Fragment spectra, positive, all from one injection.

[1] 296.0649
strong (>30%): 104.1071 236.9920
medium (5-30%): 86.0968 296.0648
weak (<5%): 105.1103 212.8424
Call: [M+K]+ of C8H20NO6P, probably Glycero-3-phosphocholine, C[N+](C)(C)CCOP(=O)([O-])OCC(O)CO. Likely class: Glycerophospholipids. Confidence 0.87. Eluted at 1.4 min.
Chance of each structure for C8H20NO6P [M+K]+: Glycero-3-phosphocholine, C[N+](C)(C)CCOP(=O)([O-])OCC(O)CO (0.87); none of these (0.13)
Fragment ions: 296.0648: C8H20KNO6P+ precursor; 236.9920: C5H11KO6P+ (*CCOP(=O)([O-])OCC(O)CO); 104.1071: C5H14NO+ choline; 86.0968: C5H12N+

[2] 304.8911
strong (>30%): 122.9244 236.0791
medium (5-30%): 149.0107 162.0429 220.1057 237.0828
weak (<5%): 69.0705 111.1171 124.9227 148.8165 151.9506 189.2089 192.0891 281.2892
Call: Likely inorganic or metal-containing ion. A better scan would help confirm this. Confidence 0.68. Eluted at 1.4 min.

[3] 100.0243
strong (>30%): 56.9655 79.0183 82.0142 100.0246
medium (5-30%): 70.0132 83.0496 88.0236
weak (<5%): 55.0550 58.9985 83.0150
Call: Mass differences fit H2O to 82.0142. Eluted at 1.4 min.

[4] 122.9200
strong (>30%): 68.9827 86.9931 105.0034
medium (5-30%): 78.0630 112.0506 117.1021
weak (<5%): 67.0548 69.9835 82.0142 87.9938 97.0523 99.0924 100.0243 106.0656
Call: Not annotated. Eluted at 1.4 min.

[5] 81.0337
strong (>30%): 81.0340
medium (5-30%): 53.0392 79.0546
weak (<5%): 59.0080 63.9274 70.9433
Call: Mass differences fit CO to 53.0392. By mass alone: 53.0392 C4H5+. Tentative formulas, best first: C5H5O+ (score 0.45, explains 38%). Eluted at 1.5 min.

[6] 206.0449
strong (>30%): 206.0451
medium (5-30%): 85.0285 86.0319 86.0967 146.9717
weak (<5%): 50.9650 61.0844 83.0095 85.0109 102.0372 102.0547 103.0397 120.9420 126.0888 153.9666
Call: [M+Na]+ of C5H13NO4S, probably choline sulfate, C[N+](C)(C)CCOS(=O)(=O)[O-]. Likely class: Organic sulfuric acids and derivatives. Confidence 0.79. Eluted at 1.5 min.
Chance of each structure for C5H13NO4S [M+Na]+: choline sulfate, C[N+](C)(C)CCOS(=O)(=O)[O-] (0.79); none of these (0.21)
Fragment ions: 206.0451: C5H13NNaO4S+ precursor; 146.9717: C2H4NaO4S+; 126.0888: C5H13NNaO+ (*OCC[N+](C)(C)C); 102.0547: C4H8NO2+; 102.0372: C4H8NS+; 86.0967: C5H12N+; 85.0285: C4H5O2+; 85.0109: C4H5S+

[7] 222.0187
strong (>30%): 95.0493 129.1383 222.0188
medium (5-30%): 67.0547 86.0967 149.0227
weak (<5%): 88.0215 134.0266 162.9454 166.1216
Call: No annotation. Eluted at 1.6 min.

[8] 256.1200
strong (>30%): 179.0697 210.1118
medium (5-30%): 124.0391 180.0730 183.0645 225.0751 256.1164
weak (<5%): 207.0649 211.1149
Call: No confident match or formula. Eluted at 1.6 min.

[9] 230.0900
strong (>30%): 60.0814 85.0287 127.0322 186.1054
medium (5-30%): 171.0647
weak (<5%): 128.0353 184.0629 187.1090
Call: By mass alone: 85.0287 C4H5O2+, 60.0814 C3H10N+. Possible markers: 85.0287 (the acylcarnitine marker). Eluted at 1.7 min.

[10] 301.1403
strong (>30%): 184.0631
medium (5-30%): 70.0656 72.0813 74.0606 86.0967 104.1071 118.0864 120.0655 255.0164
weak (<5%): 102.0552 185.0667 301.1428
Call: By mass alone: 120.0655 C4H10NO3+, 118.0864 C5H12NO2+, 104.1071 C5H14NO+, 86.0967 C5H12N+, 74.0606 C3H8NO+, 72.0813 C4H10N+, 70.0656 C4H8N+. Possible markers: 104.1071 (choline). Eluted at 1.7 min.

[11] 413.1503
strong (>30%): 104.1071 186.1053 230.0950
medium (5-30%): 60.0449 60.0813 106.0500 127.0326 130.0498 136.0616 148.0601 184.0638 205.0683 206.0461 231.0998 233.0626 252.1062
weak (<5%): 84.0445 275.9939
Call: By mass alone: 136.0616 C5H6N5+, 130.0498 C5H8NO3+, 106.0500 C3H8NO3+, 104.1071 C5H14NO+, 60.0813 C3H10N+, 60.0449 C2H6NO+. Possible markers: 104.1071 (choline). Eluted at 1.7 min.

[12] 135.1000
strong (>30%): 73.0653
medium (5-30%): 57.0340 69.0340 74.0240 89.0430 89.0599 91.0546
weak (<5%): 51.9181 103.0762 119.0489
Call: Likely formula C6H14O3 ([M+H]+, ion C6H15O3+). Likely class: Organooxygen compounds. Confidence 0.84. Eluted at 1.7 min.
Chance of each structure for C6H14O3 [M+H]+: 2-(2-Ethoxyethoxy)ethanol, CCOCCOCCO (0.33); none of these (0.67)
Fragment ions: 89.0599: C4H9O2+; 73.0653: C4H9O+; 69.0340: C4H5O+; 57.0340: C3H5O+

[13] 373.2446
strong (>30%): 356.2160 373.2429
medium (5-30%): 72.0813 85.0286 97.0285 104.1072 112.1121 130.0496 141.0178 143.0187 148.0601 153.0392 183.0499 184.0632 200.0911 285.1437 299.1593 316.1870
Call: Likely formula C17H32N4O5 ([M+H]+, ion C17H33N4O5+). Likely class: Carboxylic acids and derivatives. Confidence 0.92. Eluted at 1.8 min.
Chance of each structure for C17H32N4O5 [M+H]+: Kojistatin A, CCC(C)C(NC(=O)C1OC1C(=O)O)C(=O)NCCCCNCCCN (0.23); CC(C)CC(NC(=O)C1OC1C(=O)O)C(=O)N(CCCN)CCCCN (0.06); CC(C)CC(NC(=O)C1OC1C(=O)O)C(=O)NCCCCNCCCN (in silico) (0.03); none of these (0.68)
Fragment ions: 373.2429: C17H33N4O5+ precursor; 316.1870: C14H26N3O5+; 299.1593: C14H23N2O5+; 285.1437: C13H21N2O5+; 200.0911: C9H14NO4+; 184.0632: C11H8N2O+•; 148.0601: C5H10NO4+; 141.0178: C6H5O4+; 130.0496: C5H8NO3+; 112.1121: C7H14N+; 104.1072: C5H14NO+; 97.0285: C5H5O2+; 85.0286: C4H5O2+; 72.0813: C4H10N+

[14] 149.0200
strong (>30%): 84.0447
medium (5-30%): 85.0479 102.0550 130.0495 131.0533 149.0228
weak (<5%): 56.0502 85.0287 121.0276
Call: Unknown. Eluted at 1.8 min.

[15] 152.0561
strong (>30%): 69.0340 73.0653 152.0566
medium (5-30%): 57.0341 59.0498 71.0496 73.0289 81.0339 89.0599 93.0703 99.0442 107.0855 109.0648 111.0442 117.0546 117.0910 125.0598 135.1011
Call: Best ion formula, uncertain: C5H6N5O+. Eluted at 1.8 min.

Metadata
Listed for the study as a whole: Bacteria, Fungi
Acquired on: Q Exactive Plus
Study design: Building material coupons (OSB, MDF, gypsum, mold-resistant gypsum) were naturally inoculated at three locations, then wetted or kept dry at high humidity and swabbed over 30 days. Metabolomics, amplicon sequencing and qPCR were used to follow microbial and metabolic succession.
Material: building material coupon swab
Setting: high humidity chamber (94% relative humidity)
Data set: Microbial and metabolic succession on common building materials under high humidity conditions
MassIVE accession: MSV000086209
